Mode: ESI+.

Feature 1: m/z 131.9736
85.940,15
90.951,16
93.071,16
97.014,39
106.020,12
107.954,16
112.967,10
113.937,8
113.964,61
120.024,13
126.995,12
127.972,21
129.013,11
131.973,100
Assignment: Likely inorganic or metal-containing ion. A better scan would help confirm this. Estimated probability 0.57. It comes off at 12.6 min.

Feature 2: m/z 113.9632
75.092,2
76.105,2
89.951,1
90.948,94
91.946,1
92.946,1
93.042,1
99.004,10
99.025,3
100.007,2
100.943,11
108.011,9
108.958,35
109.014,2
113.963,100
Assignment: Likely inorganic or metal-containing ion. Estimated probability 0.80. It comes off at 12.6 min.

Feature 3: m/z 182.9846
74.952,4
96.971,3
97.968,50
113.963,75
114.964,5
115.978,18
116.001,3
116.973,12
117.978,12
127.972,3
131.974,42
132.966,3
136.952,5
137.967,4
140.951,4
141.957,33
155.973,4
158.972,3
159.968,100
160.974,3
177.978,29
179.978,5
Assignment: Likely inorganic or metal-containing ion. Estimated probability 0.80. It comes off at 12.6 min.

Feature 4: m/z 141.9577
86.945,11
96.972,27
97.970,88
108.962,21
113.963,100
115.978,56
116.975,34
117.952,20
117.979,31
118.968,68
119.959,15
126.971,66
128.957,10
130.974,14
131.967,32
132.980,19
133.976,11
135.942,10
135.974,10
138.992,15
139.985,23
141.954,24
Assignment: Likely inorganic or metal-containing ion. A better scan would help confirm this. Estimated probability 0.78. It comes off at 12.6 min.

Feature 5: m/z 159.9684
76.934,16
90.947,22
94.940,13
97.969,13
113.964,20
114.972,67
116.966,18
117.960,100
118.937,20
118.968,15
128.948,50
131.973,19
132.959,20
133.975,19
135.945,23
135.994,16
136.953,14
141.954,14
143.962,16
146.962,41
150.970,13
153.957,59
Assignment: Likely inorganic or metal-containing ion. Estimated probability 0.80. It comes off at 12.7 min.

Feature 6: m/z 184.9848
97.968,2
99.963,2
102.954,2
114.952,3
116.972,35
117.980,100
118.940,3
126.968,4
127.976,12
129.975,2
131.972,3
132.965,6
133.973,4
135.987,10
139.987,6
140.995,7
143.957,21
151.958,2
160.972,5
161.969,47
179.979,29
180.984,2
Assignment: Likely inorganic or metal-containing ion. Estimated probability 0.80. It comes off at 12.7 min.

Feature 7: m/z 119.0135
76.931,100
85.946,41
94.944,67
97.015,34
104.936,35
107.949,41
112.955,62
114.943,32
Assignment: Likely inorganic or metal-containing ion. Estimated probability 0.80. It comes off at 12.6 min.

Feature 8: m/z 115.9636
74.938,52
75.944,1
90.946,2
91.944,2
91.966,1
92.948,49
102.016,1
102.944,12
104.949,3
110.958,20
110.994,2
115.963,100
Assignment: Likely inorganic or metal-containing ion. Estimated probability 0.80. It comes off at 12.7 min.

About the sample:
MS platform: maXis
Run type: blank
Study: AMG 500 09202016
MassIVE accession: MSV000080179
